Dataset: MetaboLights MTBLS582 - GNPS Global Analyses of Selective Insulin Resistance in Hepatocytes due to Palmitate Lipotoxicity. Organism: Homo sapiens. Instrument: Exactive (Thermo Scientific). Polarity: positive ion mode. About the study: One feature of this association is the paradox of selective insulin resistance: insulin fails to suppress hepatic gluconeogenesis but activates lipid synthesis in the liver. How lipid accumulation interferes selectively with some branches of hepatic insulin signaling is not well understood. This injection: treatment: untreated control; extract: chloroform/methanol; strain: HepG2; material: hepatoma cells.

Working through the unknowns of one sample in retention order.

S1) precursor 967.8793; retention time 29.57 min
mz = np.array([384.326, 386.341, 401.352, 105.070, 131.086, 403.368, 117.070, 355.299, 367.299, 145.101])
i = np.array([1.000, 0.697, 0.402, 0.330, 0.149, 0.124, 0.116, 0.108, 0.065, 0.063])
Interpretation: By mass alone: 145.101 C11H13+, 131.086 C10H11+, 117.070 C9H9+, 105.070 C8H9+.

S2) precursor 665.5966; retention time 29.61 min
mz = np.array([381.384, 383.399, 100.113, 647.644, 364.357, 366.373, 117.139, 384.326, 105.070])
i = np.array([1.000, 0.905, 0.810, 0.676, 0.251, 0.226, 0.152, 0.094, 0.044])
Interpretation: By mass alone: 117.139 C6H17N2+, 100.113 C6H14N+.

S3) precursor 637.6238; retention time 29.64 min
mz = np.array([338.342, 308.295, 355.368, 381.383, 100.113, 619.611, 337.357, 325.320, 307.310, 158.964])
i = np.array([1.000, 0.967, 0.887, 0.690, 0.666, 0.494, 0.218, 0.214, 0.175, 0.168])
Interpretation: By mass alone: 100.113 C6H14N+.

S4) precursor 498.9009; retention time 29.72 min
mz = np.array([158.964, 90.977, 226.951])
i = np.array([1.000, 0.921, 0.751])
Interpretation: Probably not a sample metabolite as such: salt cluster ion, C7H3O10F6Na6+. (p = 0.96)

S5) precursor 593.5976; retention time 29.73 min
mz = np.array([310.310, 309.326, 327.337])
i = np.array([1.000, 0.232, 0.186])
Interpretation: Composition C38H77N2O2+; not identified further.

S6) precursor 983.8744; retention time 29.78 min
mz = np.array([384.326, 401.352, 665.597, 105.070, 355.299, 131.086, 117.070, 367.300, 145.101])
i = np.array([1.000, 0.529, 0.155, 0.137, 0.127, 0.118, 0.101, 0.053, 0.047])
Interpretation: By mass alone: 131.086 C10H11+, 117.070 C9H9+, 105.070 C8H9+.

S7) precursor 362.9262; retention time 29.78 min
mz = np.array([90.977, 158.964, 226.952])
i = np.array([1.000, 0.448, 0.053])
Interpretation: Probably not a sample metabolite as such: salt cluster ion, C5H5O10Na6+. (p = 0.94)

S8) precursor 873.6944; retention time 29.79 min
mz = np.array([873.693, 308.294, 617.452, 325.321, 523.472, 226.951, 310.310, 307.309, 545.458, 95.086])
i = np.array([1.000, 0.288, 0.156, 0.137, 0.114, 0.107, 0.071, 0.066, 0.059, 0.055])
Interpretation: Composition C55H94NaO6+; not identified further. This ion alone may not settle the call.

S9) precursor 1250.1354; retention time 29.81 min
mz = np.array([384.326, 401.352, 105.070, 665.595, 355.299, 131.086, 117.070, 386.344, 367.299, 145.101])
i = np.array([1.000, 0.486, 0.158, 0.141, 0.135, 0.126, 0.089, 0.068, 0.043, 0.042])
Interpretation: By mass alone: 131.086 C10H11+, 117.070 C9H9+, 105.070 C8H9+.

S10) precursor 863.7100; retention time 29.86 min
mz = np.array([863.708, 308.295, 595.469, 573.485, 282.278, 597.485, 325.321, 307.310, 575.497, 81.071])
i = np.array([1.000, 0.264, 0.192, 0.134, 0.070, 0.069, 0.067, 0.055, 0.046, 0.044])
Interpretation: Composition C54H96NaO6+; not identified further. This ion alone may not settle the call.

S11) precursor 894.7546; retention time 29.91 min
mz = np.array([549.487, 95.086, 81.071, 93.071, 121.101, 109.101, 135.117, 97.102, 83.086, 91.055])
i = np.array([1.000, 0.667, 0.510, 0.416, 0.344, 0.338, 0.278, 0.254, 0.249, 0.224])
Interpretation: Composition C57H100NO6+; not identified further. Likely class: Glycerolipids. (p = 1.00).
Fragment ions: 135.117 C10H15+; 121.101 C9H13+; 109.101 C8H13+; 97.102 C7H13+; 95.086 C7H11+; 93.071 C7H9+; 91.055 C7H7+; 83.086 C6H11+; 81.071 C6H9+

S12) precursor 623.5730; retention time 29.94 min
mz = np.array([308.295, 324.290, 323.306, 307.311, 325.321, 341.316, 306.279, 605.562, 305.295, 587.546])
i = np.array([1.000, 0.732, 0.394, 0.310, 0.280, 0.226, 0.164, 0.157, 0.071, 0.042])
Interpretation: Likely formula C38H74N2O4 ([M+H]+, ion C38H75N2O4+).

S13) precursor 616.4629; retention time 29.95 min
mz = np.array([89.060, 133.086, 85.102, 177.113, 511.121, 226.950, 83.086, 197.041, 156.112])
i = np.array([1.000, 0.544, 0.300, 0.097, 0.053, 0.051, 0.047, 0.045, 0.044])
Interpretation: Tentatively CCCCCCCCCCOCCOCCOCCOCCOCCOCCOCCOCCOCCOCCO or a related isomer (C30H62O11, [M+NH4]+). Likely class: Organooxygen compounds. (p = 0.52).
Fragment ions: 177.113 C8H17O4+; 133.086 C6H13O3+; 89.060 C4H9O2+; 85.102 C6H13+; 83.086 C6H11+
Ranked candidates for C30H62O11 [M+NH4]+: 0.36 CCCCCCCCCCOCCOCCOCCOCCOCCOCCOCCOCCOCCOCCO; 0.64 none of these

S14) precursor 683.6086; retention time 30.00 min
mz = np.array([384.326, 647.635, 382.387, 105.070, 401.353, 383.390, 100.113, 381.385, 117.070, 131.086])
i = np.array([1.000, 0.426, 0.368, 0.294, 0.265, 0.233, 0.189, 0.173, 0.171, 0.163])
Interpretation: Mass differences fit HCl to 647.635. By mass alone: 131.086 C10H11+, 117.070 C9H9+, 105.070 C8H9+, 100.113 C6H14N+.

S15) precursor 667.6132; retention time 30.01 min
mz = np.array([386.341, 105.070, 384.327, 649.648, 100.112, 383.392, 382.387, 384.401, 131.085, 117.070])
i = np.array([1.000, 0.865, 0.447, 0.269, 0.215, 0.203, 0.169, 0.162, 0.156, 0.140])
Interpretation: Tentative composition C44H79N2O2+. This ion alone may not settle the call. (p = 0.61).
Fragment ions: 384.327 C26H42NO+; 131.085 C10H11+; 117.070 C9H9+; 105.070 C8H9+; 100.112 C6H14N+
